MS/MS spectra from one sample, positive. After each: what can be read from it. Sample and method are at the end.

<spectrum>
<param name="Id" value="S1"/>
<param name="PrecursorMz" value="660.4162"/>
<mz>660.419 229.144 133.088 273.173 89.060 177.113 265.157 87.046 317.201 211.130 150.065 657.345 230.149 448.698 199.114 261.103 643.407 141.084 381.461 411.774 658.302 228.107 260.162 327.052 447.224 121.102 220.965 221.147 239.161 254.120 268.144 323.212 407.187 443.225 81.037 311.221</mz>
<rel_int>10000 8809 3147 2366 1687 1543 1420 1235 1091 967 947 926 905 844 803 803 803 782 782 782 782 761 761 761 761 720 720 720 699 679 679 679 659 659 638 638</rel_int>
<ann>"C30H62NO14+ precursor" "C12H21O4+" "" "C17H23NO2+•" "C4H9O2+" "" "C19H21O+" "" "" "" "" "" "" "" "" "" "" "" "" "" "" "C7H18NO7+" "C16H22NO2+" "" "" "C9H13+" "" "" "" "" "" "" "" "" "" "C18H31O4+"</ann>
</spectrum>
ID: Tentative composition C30H62NO14+. It comes off at 249 s.

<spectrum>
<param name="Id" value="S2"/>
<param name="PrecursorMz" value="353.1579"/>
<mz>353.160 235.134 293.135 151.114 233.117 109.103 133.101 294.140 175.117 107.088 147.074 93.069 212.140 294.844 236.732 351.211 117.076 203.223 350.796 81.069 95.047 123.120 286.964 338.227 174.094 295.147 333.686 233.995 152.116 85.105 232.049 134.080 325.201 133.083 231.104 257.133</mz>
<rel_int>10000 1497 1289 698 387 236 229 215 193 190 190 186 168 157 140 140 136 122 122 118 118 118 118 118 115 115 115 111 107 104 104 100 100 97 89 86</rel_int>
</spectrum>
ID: Precursor loses C2H4O2 to 293.135. By mass alone: 134.080 C5H12NO3+, 93.069 C7H9+, 81.069 C6H9+. No formula scored well. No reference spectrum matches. It comes off at 254 s.

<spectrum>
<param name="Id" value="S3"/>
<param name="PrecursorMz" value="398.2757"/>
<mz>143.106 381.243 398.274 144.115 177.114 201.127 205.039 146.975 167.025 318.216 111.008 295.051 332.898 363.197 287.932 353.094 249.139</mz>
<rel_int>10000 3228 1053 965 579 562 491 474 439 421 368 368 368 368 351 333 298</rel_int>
<ann>"C8H15O2+" "" "C18H40NO8+ precursor" "" "" "C14H17O+ (C4H23NO7 lost)" "" "" "" "" "" "" "" "" "" "" ""</ann>
</spectrum>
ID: Tentative composition C18H40NO8+. This scan alone may not settle the call. It comes off at 250 s.

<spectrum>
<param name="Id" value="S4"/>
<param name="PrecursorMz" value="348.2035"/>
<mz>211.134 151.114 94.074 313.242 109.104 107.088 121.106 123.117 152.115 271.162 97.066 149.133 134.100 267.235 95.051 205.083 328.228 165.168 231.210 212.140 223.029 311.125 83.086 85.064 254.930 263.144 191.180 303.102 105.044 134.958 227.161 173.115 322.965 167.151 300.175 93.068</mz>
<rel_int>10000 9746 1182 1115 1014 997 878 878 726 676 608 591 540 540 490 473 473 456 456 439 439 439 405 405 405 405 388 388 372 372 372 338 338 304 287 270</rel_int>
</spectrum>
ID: Tentative composition C16H30NO7+. This scan alone may not settle the call. Much of the strong signal is not assigned to this ion. It comes off at 254 s.

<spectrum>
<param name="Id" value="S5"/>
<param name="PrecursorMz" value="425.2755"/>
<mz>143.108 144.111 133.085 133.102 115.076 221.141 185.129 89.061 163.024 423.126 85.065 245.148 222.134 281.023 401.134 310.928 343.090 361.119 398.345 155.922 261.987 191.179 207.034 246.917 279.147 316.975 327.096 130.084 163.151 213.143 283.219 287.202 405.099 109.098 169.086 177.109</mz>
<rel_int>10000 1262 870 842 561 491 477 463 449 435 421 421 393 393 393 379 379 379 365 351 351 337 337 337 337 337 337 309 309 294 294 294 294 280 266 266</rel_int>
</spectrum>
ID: Tentative composition C20H41O9+. This scan alone may not settle the call. Much of the strong signal is not assigned to this ion. It comes off at 253 s.

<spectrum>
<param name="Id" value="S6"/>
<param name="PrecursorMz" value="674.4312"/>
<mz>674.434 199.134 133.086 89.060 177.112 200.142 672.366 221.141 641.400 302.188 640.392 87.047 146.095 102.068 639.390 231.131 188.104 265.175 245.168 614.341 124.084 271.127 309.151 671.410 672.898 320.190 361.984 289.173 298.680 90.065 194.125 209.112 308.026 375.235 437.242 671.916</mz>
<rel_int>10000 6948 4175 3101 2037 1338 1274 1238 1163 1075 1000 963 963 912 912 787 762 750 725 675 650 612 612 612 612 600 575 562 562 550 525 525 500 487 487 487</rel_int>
<ann>"C31H64NO14+ precursor" "C14H17N+•" "" "C4H9O2+" "" "C14H18N+" "" "C13H19NO2+•" "" "C19H26O3+•" "C30H58NO13+ (CH6O lost)" "" "" "" "C31H59O13+ (H2O + NH3 lost)" "" "" "" "" "" "" "" "" "" "" "" "" "" "" "" "" "" "" "" "" ""</ann>
</spectrum>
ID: Tentative composition C31H64NO14+. This scan alone may not settle the call. It comes off at 252 s.

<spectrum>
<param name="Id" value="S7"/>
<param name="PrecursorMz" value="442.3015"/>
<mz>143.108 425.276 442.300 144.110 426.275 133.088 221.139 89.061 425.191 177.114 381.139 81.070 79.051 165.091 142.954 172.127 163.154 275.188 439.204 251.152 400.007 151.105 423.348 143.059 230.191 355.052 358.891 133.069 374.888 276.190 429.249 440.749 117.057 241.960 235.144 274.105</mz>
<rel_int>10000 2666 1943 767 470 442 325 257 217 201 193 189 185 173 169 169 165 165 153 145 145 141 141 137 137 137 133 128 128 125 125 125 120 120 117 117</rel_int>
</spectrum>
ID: Tentative composition C20H44NO9+. This ion alone may not settle the call. It comes off at 253 s.

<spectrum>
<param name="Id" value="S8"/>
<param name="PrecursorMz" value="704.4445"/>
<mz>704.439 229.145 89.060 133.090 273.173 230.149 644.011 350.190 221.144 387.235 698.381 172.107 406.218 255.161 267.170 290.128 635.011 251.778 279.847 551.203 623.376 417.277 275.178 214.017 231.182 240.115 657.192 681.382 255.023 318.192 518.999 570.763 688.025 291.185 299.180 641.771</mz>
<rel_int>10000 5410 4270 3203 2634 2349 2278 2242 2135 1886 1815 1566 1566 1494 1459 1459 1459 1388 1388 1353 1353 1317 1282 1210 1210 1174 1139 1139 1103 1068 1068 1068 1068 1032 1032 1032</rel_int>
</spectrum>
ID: Composition C32H66NO15+; not identified further. This scan alone may not settle the call. It comes off at 251 s.

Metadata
Source: Homo sapiens
Mass spectrometer: maXis
Study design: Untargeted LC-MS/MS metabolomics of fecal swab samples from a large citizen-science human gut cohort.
Clinical group: unhealthy (not otherwise specified)
Material: feces
Extract: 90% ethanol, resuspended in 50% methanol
Title: AmericanGut3K dataset
